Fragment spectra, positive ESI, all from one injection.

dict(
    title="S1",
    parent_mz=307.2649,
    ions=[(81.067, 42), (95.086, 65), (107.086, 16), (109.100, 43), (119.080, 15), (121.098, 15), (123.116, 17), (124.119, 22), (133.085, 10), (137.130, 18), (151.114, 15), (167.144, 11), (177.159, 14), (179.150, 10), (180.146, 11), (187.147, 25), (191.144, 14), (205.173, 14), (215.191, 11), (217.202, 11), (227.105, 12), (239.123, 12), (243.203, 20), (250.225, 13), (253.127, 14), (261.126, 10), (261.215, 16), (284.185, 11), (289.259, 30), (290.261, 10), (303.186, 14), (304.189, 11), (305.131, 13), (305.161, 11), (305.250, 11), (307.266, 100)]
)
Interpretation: Ion formula C20H35O2+; adduct and structure open. Much of the strong signal is not assigned to this ion. Eluted at 9.3 min.

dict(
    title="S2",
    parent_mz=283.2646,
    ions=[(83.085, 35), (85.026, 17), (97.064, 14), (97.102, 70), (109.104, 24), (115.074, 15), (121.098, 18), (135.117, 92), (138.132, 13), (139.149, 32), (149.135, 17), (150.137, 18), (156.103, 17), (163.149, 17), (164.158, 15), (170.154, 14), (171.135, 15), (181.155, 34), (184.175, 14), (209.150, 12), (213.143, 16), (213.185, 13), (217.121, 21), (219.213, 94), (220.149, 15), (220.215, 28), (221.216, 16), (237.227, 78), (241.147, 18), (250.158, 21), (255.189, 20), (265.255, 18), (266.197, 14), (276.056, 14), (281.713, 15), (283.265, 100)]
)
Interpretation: Likely the lipid FA 16:1 ethyl ester (C18H34O2, [M+H]+). Eluted at 9.4 min.

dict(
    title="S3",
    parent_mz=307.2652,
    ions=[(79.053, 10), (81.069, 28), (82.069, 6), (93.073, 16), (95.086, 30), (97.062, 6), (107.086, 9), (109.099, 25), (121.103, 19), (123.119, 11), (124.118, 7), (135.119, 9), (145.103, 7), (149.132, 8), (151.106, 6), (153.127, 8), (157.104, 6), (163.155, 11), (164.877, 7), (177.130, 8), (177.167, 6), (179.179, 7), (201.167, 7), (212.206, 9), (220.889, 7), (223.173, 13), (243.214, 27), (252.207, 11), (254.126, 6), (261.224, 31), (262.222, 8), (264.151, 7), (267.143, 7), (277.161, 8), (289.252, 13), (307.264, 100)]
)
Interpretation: Tentatively the lipid FA 18:3 ethyl ester (C20H34O2, [M+H]+). Eluted at 9.4 min.

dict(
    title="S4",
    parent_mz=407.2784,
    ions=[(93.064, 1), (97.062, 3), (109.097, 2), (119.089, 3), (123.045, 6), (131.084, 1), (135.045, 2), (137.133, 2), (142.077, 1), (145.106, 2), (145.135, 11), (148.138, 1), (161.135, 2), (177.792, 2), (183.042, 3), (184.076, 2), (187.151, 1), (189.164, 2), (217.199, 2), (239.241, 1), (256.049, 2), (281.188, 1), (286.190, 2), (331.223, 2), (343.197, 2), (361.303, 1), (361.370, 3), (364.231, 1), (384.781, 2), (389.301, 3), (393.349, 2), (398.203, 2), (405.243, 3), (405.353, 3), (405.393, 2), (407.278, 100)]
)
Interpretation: Tentative composition C24H39O5+. The call may need more than this one scan. Eluted at 9.4 min.

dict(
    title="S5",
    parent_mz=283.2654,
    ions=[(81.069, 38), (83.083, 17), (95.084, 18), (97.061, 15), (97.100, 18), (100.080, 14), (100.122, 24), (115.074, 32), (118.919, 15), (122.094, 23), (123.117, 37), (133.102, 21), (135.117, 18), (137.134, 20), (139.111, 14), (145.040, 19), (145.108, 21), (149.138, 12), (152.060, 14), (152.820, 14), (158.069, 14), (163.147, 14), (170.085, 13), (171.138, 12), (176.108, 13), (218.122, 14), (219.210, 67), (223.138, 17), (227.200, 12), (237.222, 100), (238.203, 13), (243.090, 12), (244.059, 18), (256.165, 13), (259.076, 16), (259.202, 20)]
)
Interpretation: Neutral losses: C2H6O to 237.222. Candidate ion formulas, none certain: C18H35O2+, score 0.32. Eluted at 9.4 min.

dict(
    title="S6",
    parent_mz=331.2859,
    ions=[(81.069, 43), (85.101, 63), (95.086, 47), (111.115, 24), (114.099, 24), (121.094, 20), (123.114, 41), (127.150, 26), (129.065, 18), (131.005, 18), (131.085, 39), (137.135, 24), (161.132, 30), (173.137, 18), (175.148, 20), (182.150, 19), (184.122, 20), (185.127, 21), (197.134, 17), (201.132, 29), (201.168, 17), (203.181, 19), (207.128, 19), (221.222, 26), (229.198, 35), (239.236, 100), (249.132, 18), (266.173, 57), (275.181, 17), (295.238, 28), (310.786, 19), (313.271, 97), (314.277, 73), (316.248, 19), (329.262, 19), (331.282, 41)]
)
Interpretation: Tentative composition C19H39O4+. Much of the strong signal is not assigned to this ion. Eluted at 9.4 min.

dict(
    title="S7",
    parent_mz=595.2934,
    ions=[(404.216, 1), (419.180, 2, "C33H23+"), (419.217, 1), (420.232, 1), (421.240, 1), (433.199, 4), (434.212, 2), (435.254, 2), (436.262, 2), (447.222, 4, "C29H27N4O+"), (448.224, 4, "C26H30N3O4+"), (461.236, 1), (462.241, 4), (463.246, 4), (464.214, 1, "C33H26N3+"), (464.250, 1), (478.270, 1), (479.252, 1, "C28H35N2O5+"), (480.245, 1, "C34H30N3+"), (492.247, 1, "C28H34N3O5+"), (493.235, 1, "C33H33O4+"), (494.262, 1), (520.249, 3, "C34H34NO4+"), (521.252, 2, "C32H33N4O3+"), (535.272, 14, "C33H35N4O3+"), (536.268, 3), (537.269, 1), (551.240, 1), (566.248, 2), (567.290, 1), (580.274, 2), (592.379, 1), (592.485, 1), (593.465, 2), (593.501, 1), (595.293, 100, "C35H39N4O5+ precursor")]
)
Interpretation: Tentative composition C35H39N4O5+. Eluted at 9.4 min.

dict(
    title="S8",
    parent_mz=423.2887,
    ions=[(83.084, 4), (98.983, 12, "H4O4P+"), (127.015, 5, "C2H8O4P+"), (137.139, 3), (155.011, 52, "C3H8O5P+"), (183.043, 100), (184.047, 4), (201.163, 3), (221.226, 5, "C16H29+"), (269.230, 3), (297.281, 11, "C19H37O2+"), (407.369, 4), (423.287, 26, "C21H44O6P+ precursor")]
)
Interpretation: Likely formula C21H43O6P ([M+H]+, ion C21H44O6P+). This scan alone may not settle the call. Eluted at 9.4 min.
Candidates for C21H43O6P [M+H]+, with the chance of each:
- CCCCCCCCCCCCCCCC1OCC(COP(=O)(OC)OC)O1, p=0.20
- 2,3-dihydroxypropyl [(Z)-octadec-9-enyl] hydrogen phosphate, CCCCCCCCC=CCCCCCCCCOP(=O)(O)OCC(O)CO, p=0.04
- something else, p=0.76

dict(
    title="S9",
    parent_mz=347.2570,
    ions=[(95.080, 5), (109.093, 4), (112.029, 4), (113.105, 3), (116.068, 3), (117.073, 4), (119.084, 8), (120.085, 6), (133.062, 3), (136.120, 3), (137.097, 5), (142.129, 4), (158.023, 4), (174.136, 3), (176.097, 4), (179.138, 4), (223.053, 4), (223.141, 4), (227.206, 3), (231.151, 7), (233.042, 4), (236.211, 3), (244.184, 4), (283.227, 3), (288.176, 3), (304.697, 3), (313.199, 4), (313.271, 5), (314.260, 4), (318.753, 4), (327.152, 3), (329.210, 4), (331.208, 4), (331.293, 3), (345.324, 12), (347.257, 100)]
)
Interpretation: Tentative composition C22H35O3+. This scan alone may not settle the call. Eluted at 9.4 min.

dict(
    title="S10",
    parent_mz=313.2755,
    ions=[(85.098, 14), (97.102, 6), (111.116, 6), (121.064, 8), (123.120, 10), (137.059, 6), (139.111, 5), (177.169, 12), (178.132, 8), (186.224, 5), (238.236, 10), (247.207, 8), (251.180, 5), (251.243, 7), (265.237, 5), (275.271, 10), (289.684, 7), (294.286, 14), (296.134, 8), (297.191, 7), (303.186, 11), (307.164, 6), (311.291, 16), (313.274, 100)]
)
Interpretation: Tentative composition C19H37O3+. This scan alone may not settle the call. Eluted at 9.4 min.

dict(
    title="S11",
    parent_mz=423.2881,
    ions=[(81.070, 3), (83.084, 3), (97.101, 7, "C7H13+"), (98.984, 11, "H4O4P+"), (127.014, 7), (139.149, 3), (155.011, 53, "C3H8O5P+"), (183.043, 100, "C5H12O5P+"), (184.048, 3), (297.282, 11), (423.288, 26, "C21H44O6P+ precursor")]
)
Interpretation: Likely formula C21H43O6P ([M+H]+, ion C21H44O6P+). This scan alone may not settle the call. Eluted at 9.5 min.
Candidates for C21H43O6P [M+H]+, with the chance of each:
- CCCCCCCCCCCCCCCC1OCC(COP(=O)(OC)OC)O1, p=0.20
- 2,3-dihydroxypropyl [(Z)-octadec-9-enyl] hydrogen phosphate, CCCCCCCCC=CCCCCCCCCOP(=O)(O)OCC(O)CO, p=0.04
- something else, p=0.76

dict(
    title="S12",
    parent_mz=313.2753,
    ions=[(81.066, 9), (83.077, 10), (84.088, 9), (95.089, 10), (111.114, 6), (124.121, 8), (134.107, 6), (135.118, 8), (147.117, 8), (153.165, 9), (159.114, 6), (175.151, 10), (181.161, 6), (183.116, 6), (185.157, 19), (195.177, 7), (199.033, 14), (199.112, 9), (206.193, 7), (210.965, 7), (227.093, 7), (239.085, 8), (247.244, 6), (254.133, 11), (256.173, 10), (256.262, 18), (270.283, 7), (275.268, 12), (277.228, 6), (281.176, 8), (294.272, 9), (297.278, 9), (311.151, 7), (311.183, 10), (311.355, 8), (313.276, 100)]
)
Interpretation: Ion formula C19H37O3+; adduct and structure open. This scan alone may not settle the call. Eluted at 9.5 min.

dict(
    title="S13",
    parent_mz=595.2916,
    ions=[(407.219, 1, "C26H31O4+"), (418.183, 2, "C29H24NO2+"), (419.188, 2), (420.235, 2, "C30H30NO+"), (433.203, 5), (434.210, 2), (434.247, 1), (435.251, 3, "C28H35O4+"), (446.210, 1), (447.216, 8), (448.225, 6), (449.232, 3), (461.237, 2), (462.241, 3), (463.252, 5, "C30H31N4O+"), (464.255, 2), (478.276, 2, "C33H36NO2+"), (491.261, 1), (492.217, 2, "C32H30NO4+"), (506.228, 2), (507.239, 3, "C31H31N4O3+"), (507.271, 1), (508.239, 2), (520.244, 4), (521.261, 3), (535.274, 13, "C33H35N4O3+"), (536.275, 7), (551.243, 2), (566.251, 3), (579.260, 2, "C34H35N4O5+"), (580.270, 2), (581.272, 2), (592.384, 1), (593.367, 2), (593.448, 1), (595.292, 100, "C35H39N4O5+ precursor")]
)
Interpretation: Tentative composition C35H39N4O5+. Eluted at 9.5 min.

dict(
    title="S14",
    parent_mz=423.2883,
    ions=[(81.068, 3), (83.083, 4), (97.101, 8, "C7H13+"), (98.983, 10), (111.116, 4, "C8H15+"), (127.016, 11, "C2H8O4P+"), (155.011, 56, "C3H8O5P+"), (183.043, 100), (184.044, 7), (239.236, 3), (297.282, 9), (421.295, 3), (421.341, 3), (423.289, 18, "C21H44O6P+ precursor")]
)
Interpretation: Likely formula C21H43O6P ([M+H]+, ion C21H44O6P+). This scan alone may not settle the call. Eluted at 9.5 min.
Candidates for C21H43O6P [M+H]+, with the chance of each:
- CCCCCCCCCCCCCCCC1OCC(COP(=O)(OC)OC)O1, p=0.20
- 2,3-dihydroxypropyl [(Z)-octadec-9-enyl] hydrogen phosphate, CCCCCCCCC=CCCCCCCCCOP(=O)(O)OCC(O)CO, p=0.04
- something else, p=0.76

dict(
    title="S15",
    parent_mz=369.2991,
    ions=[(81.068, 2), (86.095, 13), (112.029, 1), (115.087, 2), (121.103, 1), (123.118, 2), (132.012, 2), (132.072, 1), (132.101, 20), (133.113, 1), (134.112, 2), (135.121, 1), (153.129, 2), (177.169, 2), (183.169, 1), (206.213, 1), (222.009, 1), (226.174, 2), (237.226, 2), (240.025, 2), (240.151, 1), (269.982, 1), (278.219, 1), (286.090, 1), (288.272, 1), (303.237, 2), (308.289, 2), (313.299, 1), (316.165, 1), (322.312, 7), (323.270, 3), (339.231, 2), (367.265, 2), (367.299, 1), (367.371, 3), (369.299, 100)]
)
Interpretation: Small ions: 123.118 C9H15+, 115.087 C5H11N2O+. Eluted at 9.5 min.

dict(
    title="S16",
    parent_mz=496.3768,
    ions=[(75.042, 4), (83.084, 3), (85.100, 10, "C6H13+"), (97.101, 3), (98.984, 9, "H4O4P+"), (124.015, 3), (127.041, 4), (155.010, 20, "C3H8O5P+"), (173.020, 4, "C3H10O6P+"), (184.075, 3), (198.052, 5, "C5H13NO5P+"), (229.047, 4), (241.133, 3), (322.349, 68, "C22H44N+"), (323.352, 14), (340.358, 12, "C22H46NO+"), (341.369, 3), (371.271, 3), (420.323, 4, "C22H47NO4P+"), (421.332, 3), (432.945, 3), (435.327, 3), (441.232, 3), (451.315, 5, "C23H48O6P+"), (453.334, 17, "C23H50O6P+"), (475.347, 3), (476.350, 7), (476.375, 6), (478.367, 19, "C25H53NO5P+"), (479.369, 5), (493.369, 5), (494.304, 8), (494.360, 98), (496.375, 100, "C25H55NO6P+ precursor")]
)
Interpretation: Ion formula C25H55NO6P+; adduct and structure open. Likely class: Glycerophospholipids. Eluted at 9.5 min.

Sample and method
Sample origin: Mus musculus
MS platform: maXis
Run details: method: reverse phase C18, ESI positive, maXis Impact HD; material: feces; time: 6 months; antibiotics: none; health: NASH, CD8KO; genotype: Cd8a knockout; treatment: normal chow diet; extract: ethanol-water (9:1); strain: C57Bl/6
Study: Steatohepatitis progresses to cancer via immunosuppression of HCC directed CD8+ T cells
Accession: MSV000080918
